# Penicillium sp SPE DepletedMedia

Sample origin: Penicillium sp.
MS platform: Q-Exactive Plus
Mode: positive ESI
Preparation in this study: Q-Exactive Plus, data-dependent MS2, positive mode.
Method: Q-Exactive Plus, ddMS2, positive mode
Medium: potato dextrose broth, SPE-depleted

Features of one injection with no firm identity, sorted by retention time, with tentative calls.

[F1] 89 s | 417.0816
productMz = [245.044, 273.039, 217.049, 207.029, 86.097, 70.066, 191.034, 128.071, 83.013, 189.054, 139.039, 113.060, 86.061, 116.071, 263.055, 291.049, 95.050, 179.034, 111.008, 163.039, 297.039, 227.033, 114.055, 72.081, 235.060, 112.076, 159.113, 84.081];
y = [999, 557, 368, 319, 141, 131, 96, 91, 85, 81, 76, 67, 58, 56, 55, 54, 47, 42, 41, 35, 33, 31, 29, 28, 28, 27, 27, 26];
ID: Small ions: 139.039 C7H7O3+, 128.071 C6H10NO2+, 116.071 C5H10NO2+, 113.060 C6H9O2+, 86.097 C5H12N+, 86.061 C4H8NO+, 83.013 C4H3O2+, 70.066 C4H8N+. Formula: undetermined. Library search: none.

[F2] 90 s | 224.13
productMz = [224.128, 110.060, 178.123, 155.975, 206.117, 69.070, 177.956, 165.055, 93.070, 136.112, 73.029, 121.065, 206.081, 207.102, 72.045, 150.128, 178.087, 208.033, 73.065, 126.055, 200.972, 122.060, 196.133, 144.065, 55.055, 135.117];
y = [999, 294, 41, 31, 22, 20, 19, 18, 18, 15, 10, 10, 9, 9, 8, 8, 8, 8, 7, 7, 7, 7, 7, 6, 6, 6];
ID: Small ions: 110.060 C6H8NO+, 93.070 C7H9+, 69.070 C5H9+. Formula: undetermined. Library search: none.

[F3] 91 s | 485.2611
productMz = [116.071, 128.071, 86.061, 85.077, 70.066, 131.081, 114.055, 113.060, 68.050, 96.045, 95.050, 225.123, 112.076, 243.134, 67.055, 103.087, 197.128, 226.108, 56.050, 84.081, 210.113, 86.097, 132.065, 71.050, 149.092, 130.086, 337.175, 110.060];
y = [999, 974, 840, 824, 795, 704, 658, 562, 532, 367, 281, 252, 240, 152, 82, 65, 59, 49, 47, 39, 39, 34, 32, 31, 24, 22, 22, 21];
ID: Small ions: 128.071 C6H10NO2+, 116.071 C5H10NO2+, 114.055 C5H8NO2+, 113.060 C6H9O2+, 112.076 C6H10NO+, 103.087 C4H11N2O+, 96.045 C5H6NO+, 95.050 C6H7O+, 86.061 C4H8NO+, 85.077 C4H9N2+, 70.066 C4H8N+, 68.050 C4H6N+, 67.055 C5H7+. Formula: undetermined. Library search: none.

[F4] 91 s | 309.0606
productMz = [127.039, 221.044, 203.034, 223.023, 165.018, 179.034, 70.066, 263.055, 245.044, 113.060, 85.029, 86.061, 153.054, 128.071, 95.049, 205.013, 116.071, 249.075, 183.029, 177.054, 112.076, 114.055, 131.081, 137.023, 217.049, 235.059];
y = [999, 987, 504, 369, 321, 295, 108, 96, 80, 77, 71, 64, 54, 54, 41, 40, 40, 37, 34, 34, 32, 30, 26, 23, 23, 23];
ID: Small ions: 127.039 C6H7O3+, 113.060 C6H9O2+, 86.061 C4H8NO+, 85.029 C4H5O2+, 70.066 C4H8N+. Formula: undetermined. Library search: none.

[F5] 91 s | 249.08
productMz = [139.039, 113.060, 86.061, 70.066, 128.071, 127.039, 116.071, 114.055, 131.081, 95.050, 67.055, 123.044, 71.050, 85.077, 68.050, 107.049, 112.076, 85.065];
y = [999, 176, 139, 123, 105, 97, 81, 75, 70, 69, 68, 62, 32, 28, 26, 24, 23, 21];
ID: Small ions: 113.060 C6H9O2+, 95.050 C6H7O+, 70.066 C4H8N+, 67.055 C5H7+. Formula: undetermined. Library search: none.

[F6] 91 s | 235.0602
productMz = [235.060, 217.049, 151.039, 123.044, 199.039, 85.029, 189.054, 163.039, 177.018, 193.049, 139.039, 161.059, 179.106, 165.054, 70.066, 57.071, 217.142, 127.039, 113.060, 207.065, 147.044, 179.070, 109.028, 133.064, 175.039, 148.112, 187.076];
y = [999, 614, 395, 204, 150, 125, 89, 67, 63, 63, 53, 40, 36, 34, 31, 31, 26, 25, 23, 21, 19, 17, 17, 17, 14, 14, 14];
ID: Small ions: 123.044 C7H7O2+, 85.029 C4H5O2+, 70.066 C4H8N+. Formula: undetermined. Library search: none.

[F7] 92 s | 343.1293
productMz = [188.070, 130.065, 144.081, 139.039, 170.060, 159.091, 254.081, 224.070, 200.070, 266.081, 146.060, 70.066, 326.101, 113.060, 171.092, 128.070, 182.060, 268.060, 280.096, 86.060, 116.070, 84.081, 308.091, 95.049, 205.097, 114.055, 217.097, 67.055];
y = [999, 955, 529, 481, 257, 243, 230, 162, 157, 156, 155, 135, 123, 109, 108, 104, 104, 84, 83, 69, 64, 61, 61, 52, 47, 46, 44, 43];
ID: Small ions: 113.060 C6H9O2+, 95.049 C6H7O+, 86.060 C4H8NO+, 84.081 C5H10N+, 70.066 C4H8N+. Formula: undetermined. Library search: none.

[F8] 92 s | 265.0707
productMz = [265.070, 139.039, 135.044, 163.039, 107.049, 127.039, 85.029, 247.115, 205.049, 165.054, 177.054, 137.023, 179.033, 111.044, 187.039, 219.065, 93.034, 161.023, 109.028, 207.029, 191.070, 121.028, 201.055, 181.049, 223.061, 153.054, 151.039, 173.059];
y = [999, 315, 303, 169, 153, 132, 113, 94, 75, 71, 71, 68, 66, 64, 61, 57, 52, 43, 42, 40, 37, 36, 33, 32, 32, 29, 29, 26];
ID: Small ions: 111.044 C6H7O2+, 109.028 C6H5O2+, 107.049 C7H7O+, 93.034 C6H5O+, 85.029 C4H5O2+. Formula: undetermined. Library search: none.

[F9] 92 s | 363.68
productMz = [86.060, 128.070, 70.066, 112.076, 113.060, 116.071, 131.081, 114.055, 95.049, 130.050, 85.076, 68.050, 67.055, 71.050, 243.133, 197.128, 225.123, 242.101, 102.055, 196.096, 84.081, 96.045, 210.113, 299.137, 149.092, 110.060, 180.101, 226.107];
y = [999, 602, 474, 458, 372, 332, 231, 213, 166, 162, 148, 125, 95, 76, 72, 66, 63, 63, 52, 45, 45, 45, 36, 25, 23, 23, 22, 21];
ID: Small ions: 116.071 C5H10NO2+, 114.055 C5H8NO2+, 113.060 C6H9O2+, 112.076 C6H10NO+, 102.055 C4H8NO2+, 95.049 C6H7O+, 86.060 C4H8NO+, 85.076 C4H9N2+, 71.050 C4H7O+, 70.066 C4H8N+, 68.050 C4H6N+, 67.055 C5H7+. Formula: undetermined. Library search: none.

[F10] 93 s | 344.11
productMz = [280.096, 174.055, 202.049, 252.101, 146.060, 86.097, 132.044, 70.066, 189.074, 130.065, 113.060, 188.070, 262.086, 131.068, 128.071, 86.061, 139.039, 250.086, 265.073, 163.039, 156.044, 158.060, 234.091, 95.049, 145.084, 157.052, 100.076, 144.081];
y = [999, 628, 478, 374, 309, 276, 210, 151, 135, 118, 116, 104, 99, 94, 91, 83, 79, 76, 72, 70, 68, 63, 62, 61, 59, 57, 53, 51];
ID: Small ions: 157.052 C8H5N4+, 113.060 C6H9O2+, 100.076 C5H10NO+, 95.049 C6H7O+, 86.097 C5H12N+, 86.061 C4H8NO+, 70.066 C4H8N+. Formula: undetermined. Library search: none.

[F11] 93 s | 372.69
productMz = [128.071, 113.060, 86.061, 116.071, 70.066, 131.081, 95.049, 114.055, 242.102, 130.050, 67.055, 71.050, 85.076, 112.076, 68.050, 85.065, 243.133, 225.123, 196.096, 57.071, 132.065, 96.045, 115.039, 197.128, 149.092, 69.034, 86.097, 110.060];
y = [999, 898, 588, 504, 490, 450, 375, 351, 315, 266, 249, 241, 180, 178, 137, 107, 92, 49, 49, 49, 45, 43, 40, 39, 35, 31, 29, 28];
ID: Small ions: 116.071 C5H10NO2+, 114.055 C5H8NO2+, 113.060 C6H9O2+, 112.076 C6H10NO+, 95.049 C6H7O+, 86.061 C4H8NO+, 85.076 C4H9N2+, 85.065 C5H9O+, 71.050 C4H7O+, 70.066 C4H8N+, 68.050 C4H6N+, 67.055 C5H7+. Formula: undetermined. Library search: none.

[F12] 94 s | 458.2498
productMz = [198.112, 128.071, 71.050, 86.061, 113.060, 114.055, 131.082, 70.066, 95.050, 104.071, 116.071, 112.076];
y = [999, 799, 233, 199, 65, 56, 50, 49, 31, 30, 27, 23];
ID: Small ions: 131.082 C5H11N2O2+, 128.071 C6H10NO2+, 114.055 C5H8NO2+, 113.060 C6H9O2+, 86.061 C4H8NO+, 71.050 C4H7O+. Formula: undetermined. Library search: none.

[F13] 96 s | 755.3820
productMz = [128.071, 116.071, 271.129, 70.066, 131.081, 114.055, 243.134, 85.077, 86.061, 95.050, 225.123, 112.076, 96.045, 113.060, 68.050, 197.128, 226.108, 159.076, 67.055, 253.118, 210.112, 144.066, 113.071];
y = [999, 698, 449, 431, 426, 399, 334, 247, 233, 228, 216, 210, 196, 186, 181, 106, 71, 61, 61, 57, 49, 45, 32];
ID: Small ions: 128.071 C6H10NO2+, 116.071 C5H10NO2+, 114.055 C5H8NO2+, 113.060 C6H9O2+, 112.076 C6H10NO+, 96.045 C5H6NO+, 95.050 C6H7O+, 86.061 C4H8NO+, 85.077 C4H9N2+, 70.066 C4H8N+, 68.050 C4H6N+, 67.055 C5H7+. Formula: undetermined. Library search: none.

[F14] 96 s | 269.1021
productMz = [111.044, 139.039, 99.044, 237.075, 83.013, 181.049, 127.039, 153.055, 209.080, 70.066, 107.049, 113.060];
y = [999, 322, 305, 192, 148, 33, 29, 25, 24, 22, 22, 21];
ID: Small ions: 111.044 C6H7O2+, 99.044 C5H7O2+, 83.013 C4H3O2+. Formula: undetermined. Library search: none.

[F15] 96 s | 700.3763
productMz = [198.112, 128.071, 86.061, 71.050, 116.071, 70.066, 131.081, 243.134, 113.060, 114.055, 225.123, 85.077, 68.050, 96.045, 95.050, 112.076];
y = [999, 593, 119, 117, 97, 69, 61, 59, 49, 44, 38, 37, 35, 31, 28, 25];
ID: Small ions: 128.071 C6H10NO2+, 116.071 C5H10NO2+, 86.061 C4H8NO+, 71.050 C4H7O+, 70.066 C4H8N+. Formula: undetermined. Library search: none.

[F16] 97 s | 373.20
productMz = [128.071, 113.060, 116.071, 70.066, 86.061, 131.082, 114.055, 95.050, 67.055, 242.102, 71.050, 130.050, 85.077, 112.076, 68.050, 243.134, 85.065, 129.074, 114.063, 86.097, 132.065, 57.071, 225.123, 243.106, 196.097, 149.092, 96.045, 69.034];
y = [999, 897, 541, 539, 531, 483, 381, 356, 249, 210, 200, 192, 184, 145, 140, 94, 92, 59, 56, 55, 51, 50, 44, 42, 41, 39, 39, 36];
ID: Small ions: 131.082 C5H11N2O2+, 130.050 C5H8NO3+, 128.071 C6H10NO2+, 116.071 C5H10NO2+, 114.055 C5H8NO2+, 113.060 C6H9O2+, 112.076 C6H10NO+, 95.050 C6H7O+, 86.097 C5H12N+, 86.061 C4H8NO+, 85.077 C4H9N2+, 85.065 C5H9O+, 71.050 C4H7O+, 70.066 C4H8N+, 68.050 C4H6N+. Formula: undetermined. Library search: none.

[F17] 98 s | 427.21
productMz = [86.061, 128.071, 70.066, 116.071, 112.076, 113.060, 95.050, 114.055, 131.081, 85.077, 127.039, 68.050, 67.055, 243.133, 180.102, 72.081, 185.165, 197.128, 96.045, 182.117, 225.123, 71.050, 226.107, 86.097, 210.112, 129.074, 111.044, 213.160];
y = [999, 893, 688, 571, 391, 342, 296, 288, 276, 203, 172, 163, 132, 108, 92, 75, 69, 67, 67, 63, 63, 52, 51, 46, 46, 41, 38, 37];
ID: Small ions: 128.071 C6H10NO2+, 127.039 C6H7O3+, 116.071 C5H10NO2+, 114.055 C5H8NO2+, 113.060 C6H9O2+, 112.076 C6H10NO+, 96.045 C5H6NO+, 95.050 C6H7O+, 86.061 C4H8NO+, 85.077 C4H9N2+, 72.081 C4H10N+, 71.050 C4H7O+, 70.066 C4H8N+, 68.050 C4H6N+, 67.055 C5H7+. Formula: undetermined. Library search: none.

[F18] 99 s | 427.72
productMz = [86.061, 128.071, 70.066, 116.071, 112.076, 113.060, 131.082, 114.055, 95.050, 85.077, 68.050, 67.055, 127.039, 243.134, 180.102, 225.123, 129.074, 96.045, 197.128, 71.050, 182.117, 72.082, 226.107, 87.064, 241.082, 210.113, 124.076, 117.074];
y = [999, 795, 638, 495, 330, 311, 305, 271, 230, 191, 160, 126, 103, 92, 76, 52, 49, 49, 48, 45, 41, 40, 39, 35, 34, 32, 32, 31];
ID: Small ions: 131.082 C5H11N2O2+, 128.071 C6H10NO2+, 127.039 C6H7O3+, 116.071 C5H10NO2+, 114.055 C5H8NO2+, 113.060 C6H9O2+, 112.076 C6H10NO+, 95.050 C6H7O+, 86.061 C4H8NO+, 85.077 C4H9N2+, 70.066 C4H8N+, 68.050 C4H6N+. Formula: undetermined. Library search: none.

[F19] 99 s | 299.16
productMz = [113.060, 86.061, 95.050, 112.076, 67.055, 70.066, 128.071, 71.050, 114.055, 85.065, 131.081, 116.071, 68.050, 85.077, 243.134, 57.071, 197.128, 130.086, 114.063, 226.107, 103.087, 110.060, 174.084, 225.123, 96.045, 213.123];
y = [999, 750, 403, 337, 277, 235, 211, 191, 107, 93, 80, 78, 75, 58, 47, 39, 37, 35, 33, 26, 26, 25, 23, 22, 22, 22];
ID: Small ions: 128.071 C6H10NO2+, 116.071 C5H10NO2+, 114.055 C5H8NO2+, 113.060 C6H9O2+, 112.076 C6H10NO+, 95.050 C6H7O+, 86.061 C4H8NO+, 85.077 C4H9N2+, 85.065 C5H9O+, 71.050 C4H7O+, 70.066 C4H8N+, 68.050 C4H6N+. Formula: undetermined. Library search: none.
